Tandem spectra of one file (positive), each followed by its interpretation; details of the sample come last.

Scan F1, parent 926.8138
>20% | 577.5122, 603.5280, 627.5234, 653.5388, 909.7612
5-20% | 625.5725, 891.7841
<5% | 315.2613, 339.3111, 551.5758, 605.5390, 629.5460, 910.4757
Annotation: Composition C59H108NO6+; not identified further. Retention 27.8 min.

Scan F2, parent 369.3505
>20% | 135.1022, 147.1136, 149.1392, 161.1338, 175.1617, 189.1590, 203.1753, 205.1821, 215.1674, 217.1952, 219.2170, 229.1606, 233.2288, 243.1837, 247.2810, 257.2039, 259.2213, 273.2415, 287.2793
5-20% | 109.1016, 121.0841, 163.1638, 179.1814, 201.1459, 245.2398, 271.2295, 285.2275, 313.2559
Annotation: Tentative composition C27H45+. A better scan would help confirm this. Some main peaks are unassigned, so the spectrum may be mixed. Retention 27.8 min.

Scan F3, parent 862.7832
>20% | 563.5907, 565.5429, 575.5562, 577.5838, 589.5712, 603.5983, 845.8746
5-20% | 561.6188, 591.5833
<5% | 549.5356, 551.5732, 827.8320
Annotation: Composition C54H104NO6+; not identified further. A better scan would help confirm this. Retention 27.8 min.

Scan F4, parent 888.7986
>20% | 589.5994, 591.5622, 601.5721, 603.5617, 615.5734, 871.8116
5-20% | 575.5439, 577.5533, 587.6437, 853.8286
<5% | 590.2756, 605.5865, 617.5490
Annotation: Tentative composition C56H106NO6+. A better scan would help confirm this. Retention 27.9 min.

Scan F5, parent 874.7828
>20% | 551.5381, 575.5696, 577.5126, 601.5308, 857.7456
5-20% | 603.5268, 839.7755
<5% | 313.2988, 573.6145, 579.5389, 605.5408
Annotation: Tentative composition C55H104NO6+. Retention 27.9 min.

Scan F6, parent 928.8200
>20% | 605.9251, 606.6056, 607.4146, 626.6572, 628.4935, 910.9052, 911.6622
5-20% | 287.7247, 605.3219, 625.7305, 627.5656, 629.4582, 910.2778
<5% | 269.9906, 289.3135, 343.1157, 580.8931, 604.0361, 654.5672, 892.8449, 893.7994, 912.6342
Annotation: Tentative composition C59H108NO6+. What was isolated is the M+2 isotope of that ion. Retention 27.9 min.

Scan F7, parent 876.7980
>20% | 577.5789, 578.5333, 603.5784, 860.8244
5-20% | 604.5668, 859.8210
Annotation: Tentative composition C55H106NO6+. Retention 27.9 min.

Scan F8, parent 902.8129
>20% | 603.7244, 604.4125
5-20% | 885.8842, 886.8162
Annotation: Tentative composition C57H108NO6+. Retention 27.9 min.

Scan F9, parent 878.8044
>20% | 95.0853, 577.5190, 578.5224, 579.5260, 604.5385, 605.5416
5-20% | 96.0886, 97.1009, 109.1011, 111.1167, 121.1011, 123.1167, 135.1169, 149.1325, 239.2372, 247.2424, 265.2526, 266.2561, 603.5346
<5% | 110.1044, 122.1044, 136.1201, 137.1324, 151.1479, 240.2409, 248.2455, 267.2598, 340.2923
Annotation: Composition C55H106NO6+; not identified further. What was isolated is the M+2 isotope of that ion. Retention 27.9 min.

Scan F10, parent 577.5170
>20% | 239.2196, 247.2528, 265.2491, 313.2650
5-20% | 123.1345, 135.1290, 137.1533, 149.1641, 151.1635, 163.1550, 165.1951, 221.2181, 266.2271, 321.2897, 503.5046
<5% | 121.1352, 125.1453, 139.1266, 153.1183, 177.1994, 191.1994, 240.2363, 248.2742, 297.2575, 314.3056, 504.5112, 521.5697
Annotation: Tentative composition C37H69O4+. A better scan would help confirm this. Some main peaks are unassigned, so the spectrum may be mixed. Retention 28.0 min.

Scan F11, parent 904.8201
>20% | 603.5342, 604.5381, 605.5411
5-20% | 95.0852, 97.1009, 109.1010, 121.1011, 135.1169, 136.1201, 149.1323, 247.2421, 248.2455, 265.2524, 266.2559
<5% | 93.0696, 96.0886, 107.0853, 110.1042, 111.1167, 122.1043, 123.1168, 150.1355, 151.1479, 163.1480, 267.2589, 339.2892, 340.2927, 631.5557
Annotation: Tentative composition C57H108NO6+. What was isolated is the M+2 isotope of that ion. Retention 28.0 min.

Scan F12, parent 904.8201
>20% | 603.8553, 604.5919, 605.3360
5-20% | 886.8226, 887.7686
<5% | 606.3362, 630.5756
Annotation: Tentative composition C57H108NO6+. What was isolated is the M+2 isotope of that ion. Retention 28.0 min.

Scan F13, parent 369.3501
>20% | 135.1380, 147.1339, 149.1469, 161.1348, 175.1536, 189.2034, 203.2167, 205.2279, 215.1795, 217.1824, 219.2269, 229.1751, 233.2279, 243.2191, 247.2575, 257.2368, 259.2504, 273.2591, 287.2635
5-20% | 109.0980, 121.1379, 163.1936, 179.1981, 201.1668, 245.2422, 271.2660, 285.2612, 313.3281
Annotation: Tentative composition C27H45+. A better scan would help confirm this. Some main peaks are unassigned, so the spectrum may be mixed. Retention 28.0 min.

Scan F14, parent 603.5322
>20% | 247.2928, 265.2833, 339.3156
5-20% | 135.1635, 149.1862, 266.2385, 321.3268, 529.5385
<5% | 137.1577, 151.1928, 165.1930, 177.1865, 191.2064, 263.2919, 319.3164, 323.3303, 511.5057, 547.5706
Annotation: Tentative composition C39H71O4+. A better scan would help confirm this. Some main peaks are unassigned, so the spectrum may be mixed. Retention 28.0 min.

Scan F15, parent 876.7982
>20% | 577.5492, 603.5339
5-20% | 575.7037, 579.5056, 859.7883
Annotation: Composition C55H106NO6+; not identified further. A better scan would help confirm this. Some main peaks are unassigned, so the spectrum may be mixed. Retention 28.1 min.

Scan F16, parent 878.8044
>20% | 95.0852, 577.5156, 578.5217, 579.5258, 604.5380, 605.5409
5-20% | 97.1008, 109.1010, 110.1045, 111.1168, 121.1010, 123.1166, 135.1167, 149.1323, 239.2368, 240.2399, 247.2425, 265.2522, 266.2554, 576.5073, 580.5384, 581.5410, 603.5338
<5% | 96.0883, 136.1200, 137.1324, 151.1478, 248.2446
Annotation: Composition C55H106NO6+; not identified further. What was isolated is the M+2 isotope of that ion. Retention 28.1 min.

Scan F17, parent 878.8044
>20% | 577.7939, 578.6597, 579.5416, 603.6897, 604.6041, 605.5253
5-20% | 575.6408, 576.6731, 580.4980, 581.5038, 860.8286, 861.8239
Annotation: Tentative composition C55H106NO6+. What was isolated is the M+2 isotope of that ion. Retention 28.1 min.

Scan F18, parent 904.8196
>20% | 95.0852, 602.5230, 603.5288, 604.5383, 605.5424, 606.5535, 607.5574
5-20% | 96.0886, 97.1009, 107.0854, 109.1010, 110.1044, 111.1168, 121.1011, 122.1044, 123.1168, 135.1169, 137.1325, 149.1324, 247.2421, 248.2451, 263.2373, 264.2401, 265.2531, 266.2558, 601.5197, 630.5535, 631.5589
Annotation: Tentative composition C57H108NO6+. What was isolated is the M+2 isotope of that ion. Retention 28.1 min.

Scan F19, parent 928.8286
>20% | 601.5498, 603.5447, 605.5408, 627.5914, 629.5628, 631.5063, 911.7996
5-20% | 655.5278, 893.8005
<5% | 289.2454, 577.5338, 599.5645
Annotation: Tentative composition C59H110NO6+. Retention 28.1 min.

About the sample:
Source: Homo sapiens
This injection: method: LC-MS positive mode, Orbitrap Velos, CSH column; extract: modified Folch chloroform/methanol; material: plasma
Project: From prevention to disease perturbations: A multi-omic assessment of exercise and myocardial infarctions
